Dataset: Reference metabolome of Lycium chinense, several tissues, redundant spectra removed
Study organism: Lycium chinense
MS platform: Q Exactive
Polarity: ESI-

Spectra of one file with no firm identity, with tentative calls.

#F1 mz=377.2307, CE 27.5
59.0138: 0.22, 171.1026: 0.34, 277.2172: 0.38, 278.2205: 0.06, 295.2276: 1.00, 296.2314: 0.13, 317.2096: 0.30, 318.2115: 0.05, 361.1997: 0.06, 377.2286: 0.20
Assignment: Precursor loses C2H4O2 to 317.2096. Fragments with one fitting formula: 59.0138 C2H3O2-. No confident formula. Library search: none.

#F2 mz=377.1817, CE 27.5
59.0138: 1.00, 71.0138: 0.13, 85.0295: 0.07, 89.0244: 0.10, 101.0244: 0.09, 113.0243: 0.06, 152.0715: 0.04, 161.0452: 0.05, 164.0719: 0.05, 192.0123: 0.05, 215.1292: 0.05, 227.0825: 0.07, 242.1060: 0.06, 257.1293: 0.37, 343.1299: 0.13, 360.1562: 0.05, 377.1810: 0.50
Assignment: Best ion formula, uncertain: C17H29O9-. (p = 0.90).
Assigned peaks: 377.1810 C17H29O9- precursor; 215.1292 C11H19O4-; 161.0452 C6H9O5-; 113.0243 C5H5O3-; 101.0244 C4H5O3-; 89.0244 C3H5O3-; 85.0295 C4H5O2-; 71.0138 C3H3O2-; 59.0138 C2H3O2-

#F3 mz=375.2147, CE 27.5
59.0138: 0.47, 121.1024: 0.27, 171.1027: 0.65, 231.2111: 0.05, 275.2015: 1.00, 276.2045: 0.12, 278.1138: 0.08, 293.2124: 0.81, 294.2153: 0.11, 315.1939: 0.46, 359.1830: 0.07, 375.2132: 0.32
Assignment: Precursor loses C2H4O2 to 315.1939. Fragments with one fitting formula: 121.1024 C9H13-, 59.0138 C2H3O2-. No confident formula. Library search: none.

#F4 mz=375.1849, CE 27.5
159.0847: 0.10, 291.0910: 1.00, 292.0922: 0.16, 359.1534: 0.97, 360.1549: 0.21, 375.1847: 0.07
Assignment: Candidate ion formulas, none certain: C20H28N2O3P-, score 0.36; C21H28ClN2O2-, score 0.12. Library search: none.

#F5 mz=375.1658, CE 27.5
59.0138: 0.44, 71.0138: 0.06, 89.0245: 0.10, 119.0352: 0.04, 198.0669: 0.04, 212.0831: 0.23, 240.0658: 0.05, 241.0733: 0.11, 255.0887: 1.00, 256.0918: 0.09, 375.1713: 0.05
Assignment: Fragments with one fitting formula: 89.0245 C3H5O3-, 71.0138 C3H3O2-, 59.0138 C2H3O2-. No confident formula. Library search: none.

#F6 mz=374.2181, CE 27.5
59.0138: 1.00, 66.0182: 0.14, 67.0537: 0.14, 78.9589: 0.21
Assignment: Best ion formula, uncertain: C18H32NO7-. (p = 0.89).
Assigned peaks: 59.0138 C2H3O2-

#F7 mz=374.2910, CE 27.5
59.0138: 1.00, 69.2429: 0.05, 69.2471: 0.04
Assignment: Likely formula C20H41NO5 ([M-H]-, ion C20H40NO5-). (p = 0.72).
Assigned peaks: 59.0138 C2H3O2-

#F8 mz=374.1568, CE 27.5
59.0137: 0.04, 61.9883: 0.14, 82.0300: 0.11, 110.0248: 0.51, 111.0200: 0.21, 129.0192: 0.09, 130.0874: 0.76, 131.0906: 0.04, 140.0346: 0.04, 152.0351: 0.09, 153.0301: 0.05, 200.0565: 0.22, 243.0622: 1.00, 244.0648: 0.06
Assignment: Best ion formula, uncertain: C15H24N3O8-. (p = 0.51).
Assigned peaks: 243.0622 C9H11N2O6-; 200.0565 C8H10NO5-; 153.0301 C6H5N2O3-; 152.0351 C7H6NO3-; 130.0874 C6H12NO2-; 129.0192 C5H5O4-; 111.0200 C4H3N2O2-; 110.0248 C5H4NO2-; 82.0300 C4H4NO-; 59.0137 C2H3O2-

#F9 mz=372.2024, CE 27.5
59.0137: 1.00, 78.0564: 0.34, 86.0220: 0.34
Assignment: Best ion formula, uncertain: C18H30NO7-. (p = 0.71).
Assigned peaks: 78.0564 C2H8NO2-; 59.0137 C2H3O2-

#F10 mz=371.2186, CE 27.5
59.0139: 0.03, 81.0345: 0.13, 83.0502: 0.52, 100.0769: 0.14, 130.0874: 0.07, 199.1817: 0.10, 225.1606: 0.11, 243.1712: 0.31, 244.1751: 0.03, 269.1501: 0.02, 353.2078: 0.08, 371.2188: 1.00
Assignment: Tentatively O=C(O)CCCCC(=O)NCCCCCCNC(=O)CCCCC(=O)O (C18H32N2O6, [M-H]-). (p = 0.59).
Assigned peaks: 371.2188 C18H31N2O6- precursor; 243.1712 C12H23N2O3-; 225.1606 C12H21N2O2-; 199.1817 C11H23N2O-; 130.0874 C6H12NO2-; 100.0769 C5H10NO-; 83.0502 C5H7O-; 81.0345 C5H5O-; 59.0139 C2H3O2-
Candidates for C18H32N2O6 [M-H]-, with the chance of each: 59% O=C(O)CCCCC(=O)NCCCCCCNC(=O)CCCCC(=O)O; 41% not listed

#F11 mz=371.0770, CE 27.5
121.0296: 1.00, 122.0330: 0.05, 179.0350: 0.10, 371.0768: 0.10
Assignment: Likely formula C19H16O8 ([M-H]-, ion C19H15O8-). (p = 0.85).
Assigned peaks: 371.0768 C19H15O8- precursor; 179.0350 C9H7O4-; 121.0296 C7H5O2-

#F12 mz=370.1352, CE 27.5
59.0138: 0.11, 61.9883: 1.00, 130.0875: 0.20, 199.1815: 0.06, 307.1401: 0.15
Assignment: Fragments with one fitting formula: 130.0875 C6H12NO2-, 59.0138 C2H3O2-. No confident formula. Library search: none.

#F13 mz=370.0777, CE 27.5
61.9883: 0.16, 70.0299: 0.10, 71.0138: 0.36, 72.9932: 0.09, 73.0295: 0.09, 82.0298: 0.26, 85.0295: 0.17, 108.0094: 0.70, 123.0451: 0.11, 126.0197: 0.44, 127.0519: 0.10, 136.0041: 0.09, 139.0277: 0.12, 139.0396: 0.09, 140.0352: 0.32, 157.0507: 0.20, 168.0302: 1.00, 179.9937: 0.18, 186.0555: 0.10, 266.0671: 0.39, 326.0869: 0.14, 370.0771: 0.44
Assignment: Fragments with one fitting formula: 140.0352 C6H6NO3-, 127.0519 C5H7N2O2-, 126.0197 C5H4NO3-, 123.0451 C7H7O2-, 85.0295 C4H5O2-, 82.0298 C4H4NO-, 73.0295 C3H5O2-, 72.9932 C2HO3-, 71.0138 C3H3O2-, 70.0299 C3H4NO-. No confident formula. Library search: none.

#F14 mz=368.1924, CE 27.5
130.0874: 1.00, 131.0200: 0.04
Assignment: Fragments with one fitting formula: 130.0874 C6H12NO2-. Candidate ion formulas, none certain: C15H30NO9-, score 0.77. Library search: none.

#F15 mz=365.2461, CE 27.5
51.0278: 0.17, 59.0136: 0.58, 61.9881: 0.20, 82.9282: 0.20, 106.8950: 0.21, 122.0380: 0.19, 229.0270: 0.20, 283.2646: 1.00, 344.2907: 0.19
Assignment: Candidate ion formulas, none certain: C18H38O5P-, score 0.58. Under C18H38O5P-: assigned ions: 283.2646 C18H35O2-, 59.0136 C2H3O2-. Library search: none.

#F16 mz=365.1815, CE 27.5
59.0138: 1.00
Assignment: Best ion formula, uncertain: C16H29O9-. (p = 0.88).
Assigned peaks: 59.0138 C2H3O2-

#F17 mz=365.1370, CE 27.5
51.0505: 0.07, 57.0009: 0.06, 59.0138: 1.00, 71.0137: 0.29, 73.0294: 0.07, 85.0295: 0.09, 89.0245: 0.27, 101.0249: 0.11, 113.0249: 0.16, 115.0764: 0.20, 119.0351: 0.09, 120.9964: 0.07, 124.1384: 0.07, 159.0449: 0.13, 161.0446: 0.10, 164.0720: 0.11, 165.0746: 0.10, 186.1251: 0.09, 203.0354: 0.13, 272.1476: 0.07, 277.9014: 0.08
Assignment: Fragments with one fitting formula: 115.0764 C6H11O2-, 113.0249 C5H5O3-, 101.0249 C4H5O3-, 89.0245 C3H5O3-, 85.0295 C4H5O2-, 73.0294 C3H5O2-, 71.0137 C3H3O2-, 59.0138 C2H3O2-. Commonly read as 113.0249 (hexuronic acid or hexose fragment), 89.0245 (lactate), though other structures fit. No confident formula. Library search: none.

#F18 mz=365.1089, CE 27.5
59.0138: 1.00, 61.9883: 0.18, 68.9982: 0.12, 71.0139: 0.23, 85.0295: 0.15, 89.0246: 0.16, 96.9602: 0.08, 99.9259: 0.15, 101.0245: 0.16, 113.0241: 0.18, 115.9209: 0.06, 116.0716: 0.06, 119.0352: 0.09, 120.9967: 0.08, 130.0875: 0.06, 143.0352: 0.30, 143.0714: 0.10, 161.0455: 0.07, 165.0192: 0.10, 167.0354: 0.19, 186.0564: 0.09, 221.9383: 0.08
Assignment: Best ion formula, uncertain: C14H21O11-. (p = 0.74).
Assigned peaks: 167.0354 C8H7O4-; 165.0192 C8H5O4-; 161.0455 C6H9O5-; 143.0714 C7H11O3-; 143.0352 C6H7O4-; 119.0352 C4H7O4-; 113.0241 C5H5O3-; 101.0245 C4H5O3-; 89.0246 C3H5O3-; 85.0295 C4H5O2-; 71.0139 C3H3O2-; 68.9982 C3HO2-; 59.0138 C2H3O2-

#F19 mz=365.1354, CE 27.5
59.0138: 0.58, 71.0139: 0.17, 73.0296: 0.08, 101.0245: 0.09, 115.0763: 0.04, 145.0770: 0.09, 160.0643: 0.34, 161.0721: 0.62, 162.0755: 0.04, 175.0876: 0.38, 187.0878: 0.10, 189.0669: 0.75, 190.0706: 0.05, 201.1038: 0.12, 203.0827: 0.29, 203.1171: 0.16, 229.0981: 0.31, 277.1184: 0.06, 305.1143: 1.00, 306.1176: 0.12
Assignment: Best ion formula, uncertain: C17H21N2O7-. (p = 0.65).
Assigned peaks: 305.1143 C15H17N2O5-; 229.0981 C13H13N2O2-; 203.0827 C11H11N2O2-; 201.1038 C12H13N2O-; 189.0669 C10H9N2O2-; 187.0878 C11H11N2O-; 175.0876 C10H11N2O-; 161.0721 C9H9N2O-; 160.0643 C9H8N2O-•; 145.0770 C9H9N2-; 115.0763 C6H11O2-; 101.0245 C4H5O3-; 73.0296 C3H5O2-; 71.0139 C3H3O2-; 59.0138 C2H3O2-

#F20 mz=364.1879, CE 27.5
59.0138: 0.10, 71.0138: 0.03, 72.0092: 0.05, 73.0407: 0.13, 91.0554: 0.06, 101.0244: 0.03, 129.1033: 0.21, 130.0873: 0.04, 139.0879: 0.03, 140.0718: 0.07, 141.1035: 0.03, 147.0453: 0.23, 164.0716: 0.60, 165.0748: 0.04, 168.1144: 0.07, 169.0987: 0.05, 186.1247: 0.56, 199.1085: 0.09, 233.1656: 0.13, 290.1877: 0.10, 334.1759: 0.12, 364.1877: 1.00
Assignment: [M-H]- of C18H27N3O5; a weak lead is Ser-Leu-Phe, CC(C)CC(NC(=O)C(N)CO)C(=O)NC(Cc1ccccc1)C(=O)O or something close to it. Likely class: Polypeptides. (p = 0.52).
Assigned peaks: 364.1877 C18H26N3O5- precursor; 290.1877 C16H24N3O2-; 233.1656 C14H21N2O-; 199.1085 C9H15N2O3-; 186.1247 C8H16N3O2-; 169.0987 C8H13N2O2-; 168.1144 C8H14N3O-; 164.0716 C9H10NO2-; 147.0453 C9H7O2-; 141.1035 C7H13N2O-; 140.0718 C7H10NO2-; 139.0879 C7H11N2O-; 130.0873 C6H12NO2-; 129.1033 C6H13N2O-; 101.0244 C4H5O3-; 91.0554 C7H7-; 73.0407 C2H5N2O-; 72.0092 C2H2NO2-; 71.0138 C3H3O2-; 59.0138 C2H3O2-
Candidates for C18H27N3O5 [M-H]-, with the chance of each: 26% Ser-Leu-Phe, CC(C)CC(NC(=O)C(N)CO)C(=O)NC(Cc1ccccc1)C(=O)O; 4% Ser-Ile-Phe, CCC(C)C(NC(=O)C(N)CO)C(=O)NC(Cc1ccccc1)C(=O)O; 70% not listed

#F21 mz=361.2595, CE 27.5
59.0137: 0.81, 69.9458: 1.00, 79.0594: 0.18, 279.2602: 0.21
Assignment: Best ion formula, uncertain: C19H37O6-. Much of the strong signal is not assigned to this ion.

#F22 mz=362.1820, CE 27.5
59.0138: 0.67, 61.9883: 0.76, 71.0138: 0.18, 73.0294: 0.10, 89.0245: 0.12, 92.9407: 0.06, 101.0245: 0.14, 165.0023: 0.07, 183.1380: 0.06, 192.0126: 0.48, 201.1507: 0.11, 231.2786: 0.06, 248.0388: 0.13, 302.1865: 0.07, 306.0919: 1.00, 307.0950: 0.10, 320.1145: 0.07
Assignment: Best ion formula, uncertain: C16H28NO8-. (p = 0.86).
Assigned peaks: 201.1507 C11H21O3-; 101.0245 C4H5O3-; 89.0245 C3H5O3-; 73.0294 C3H5O2-; 71.0138 C3H3O2-; 59.0138 C2H3O2-
